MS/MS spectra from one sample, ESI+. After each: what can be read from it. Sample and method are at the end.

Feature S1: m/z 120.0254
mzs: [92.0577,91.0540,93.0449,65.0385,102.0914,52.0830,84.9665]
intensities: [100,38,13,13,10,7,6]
No formula scored well. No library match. RT 3.5 min.

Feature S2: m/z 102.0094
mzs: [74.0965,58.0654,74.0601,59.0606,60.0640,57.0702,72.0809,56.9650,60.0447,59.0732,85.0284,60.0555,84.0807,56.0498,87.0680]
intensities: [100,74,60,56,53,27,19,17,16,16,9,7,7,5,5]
No formula scored well. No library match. RT 3.5 min.

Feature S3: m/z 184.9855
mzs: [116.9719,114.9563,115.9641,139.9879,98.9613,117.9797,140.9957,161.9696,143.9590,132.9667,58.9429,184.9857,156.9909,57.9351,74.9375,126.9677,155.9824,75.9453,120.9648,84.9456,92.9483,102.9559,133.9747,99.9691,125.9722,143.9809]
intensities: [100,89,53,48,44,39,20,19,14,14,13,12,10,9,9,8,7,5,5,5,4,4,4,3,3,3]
Likely inorganic or metal-containing ion. Confidence 0.80. RT 3.5 min.

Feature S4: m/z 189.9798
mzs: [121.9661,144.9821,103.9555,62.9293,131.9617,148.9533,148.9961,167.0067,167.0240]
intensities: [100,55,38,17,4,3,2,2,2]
Likely inorganic or metal-containing ion. Confidence 0.80. RT 3.3 min.

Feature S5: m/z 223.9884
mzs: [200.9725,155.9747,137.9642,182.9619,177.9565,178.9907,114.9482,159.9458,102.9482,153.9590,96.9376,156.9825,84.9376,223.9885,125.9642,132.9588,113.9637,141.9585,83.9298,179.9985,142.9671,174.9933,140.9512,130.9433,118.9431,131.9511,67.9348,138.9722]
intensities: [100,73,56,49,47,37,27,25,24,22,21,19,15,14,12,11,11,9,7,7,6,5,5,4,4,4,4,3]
Likely inorganic or metal-containing ion. Confidence 0.80. RT 3.4 min.

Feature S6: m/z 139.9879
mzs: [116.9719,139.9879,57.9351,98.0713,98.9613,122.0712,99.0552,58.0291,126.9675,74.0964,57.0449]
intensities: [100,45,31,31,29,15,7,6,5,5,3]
Likely inorganic or metal-containing ion. This scan alone may not settle the call. Confidence 0.78. RT 3.4 min.

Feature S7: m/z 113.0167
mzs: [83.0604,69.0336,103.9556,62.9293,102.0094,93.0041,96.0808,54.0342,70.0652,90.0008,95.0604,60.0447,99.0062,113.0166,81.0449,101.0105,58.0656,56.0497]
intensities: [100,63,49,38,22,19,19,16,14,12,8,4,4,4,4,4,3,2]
No formula scored well. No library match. RT 3.5 min.

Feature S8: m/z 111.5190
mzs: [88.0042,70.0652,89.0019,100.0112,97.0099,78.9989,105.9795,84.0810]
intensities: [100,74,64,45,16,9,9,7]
No formula scored well. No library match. RT 3.5 min.

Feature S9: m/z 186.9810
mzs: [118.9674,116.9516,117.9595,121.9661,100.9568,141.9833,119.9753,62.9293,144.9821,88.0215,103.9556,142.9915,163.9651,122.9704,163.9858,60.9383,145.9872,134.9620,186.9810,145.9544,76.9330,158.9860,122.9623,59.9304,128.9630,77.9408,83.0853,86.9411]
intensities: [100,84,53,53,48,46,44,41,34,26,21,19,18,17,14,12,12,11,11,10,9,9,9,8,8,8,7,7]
Likely inorganic or metal-containing ion. Confidence 0.80. RT 3.4 min.

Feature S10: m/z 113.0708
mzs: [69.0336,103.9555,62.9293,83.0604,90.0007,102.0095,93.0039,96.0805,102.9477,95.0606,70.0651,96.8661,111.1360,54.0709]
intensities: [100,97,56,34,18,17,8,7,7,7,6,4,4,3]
Likely formula C5H8N2O ([M+H]+, ion C5H9N2O+). RT 3.3 min.

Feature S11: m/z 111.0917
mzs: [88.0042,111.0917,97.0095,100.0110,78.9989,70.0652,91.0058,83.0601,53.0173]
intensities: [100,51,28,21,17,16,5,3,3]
Ion formula C6H11N2+; adduct and structure open. This ion alone may not settle the call. Much of the strong signal is not assigned to this ion. RT 3.4 min.

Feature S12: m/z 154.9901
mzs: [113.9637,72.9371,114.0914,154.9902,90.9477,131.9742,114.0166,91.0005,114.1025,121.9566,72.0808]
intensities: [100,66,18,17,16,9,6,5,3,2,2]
Likely iron adduct ion: FeC4H7N2O+. Confidence 0.96. RT 3.3 min.

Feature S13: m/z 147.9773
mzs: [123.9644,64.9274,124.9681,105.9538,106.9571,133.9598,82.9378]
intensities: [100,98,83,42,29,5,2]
Likely inorganic or metal-containing ion. Confidence 0.80. RT 3.4 min.

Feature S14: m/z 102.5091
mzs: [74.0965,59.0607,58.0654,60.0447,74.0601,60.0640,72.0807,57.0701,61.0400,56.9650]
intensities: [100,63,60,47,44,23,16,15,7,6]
No formula scored well. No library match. RT 3.4 min.

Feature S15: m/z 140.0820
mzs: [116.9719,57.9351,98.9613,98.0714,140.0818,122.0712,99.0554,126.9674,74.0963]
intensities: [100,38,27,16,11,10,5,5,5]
Likely formula C6H9N3O ([M+H]+, ion C6H10N3O+). Much of the strong signal is not assigned to this ion. RT 3.3 min.

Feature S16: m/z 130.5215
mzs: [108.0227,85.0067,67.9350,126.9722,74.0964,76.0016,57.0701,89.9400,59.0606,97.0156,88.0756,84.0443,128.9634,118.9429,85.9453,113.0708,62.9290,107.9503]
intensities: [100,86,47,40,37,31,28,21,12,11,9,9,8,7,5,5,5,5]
No formula scored well. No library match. RT 3.4 min.

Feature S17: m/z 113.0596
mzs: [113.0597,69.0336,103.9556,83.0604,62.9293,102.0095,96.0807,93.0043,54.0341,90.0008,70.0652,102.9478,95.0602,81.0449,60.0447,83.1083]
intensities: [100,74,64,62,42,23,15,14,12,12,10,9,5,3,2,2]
No formula scored well. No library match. RT 3.4 min.

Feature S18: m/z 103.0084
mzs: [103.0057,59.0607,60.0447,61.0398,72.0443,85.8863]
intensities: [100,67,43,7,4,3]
No formula scored well. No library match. RT 3.4 min.

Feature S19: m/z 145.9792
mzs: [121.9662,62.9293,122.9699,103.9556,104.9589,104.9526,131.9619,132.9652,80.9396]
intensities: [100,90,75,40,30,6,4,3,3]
Likely inorganic or metal-containing ion. Confidence 0.80. RT 3.4 min.

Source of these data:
Instrument: Q Exactive
Study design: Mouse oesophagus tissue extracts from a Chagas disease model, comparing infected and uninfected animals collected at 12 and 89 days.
Run details: method: Q Exactive, positive mode, ddMS2; run type: blank
Data set: Mice GIMap Oesophagus Positive
Repository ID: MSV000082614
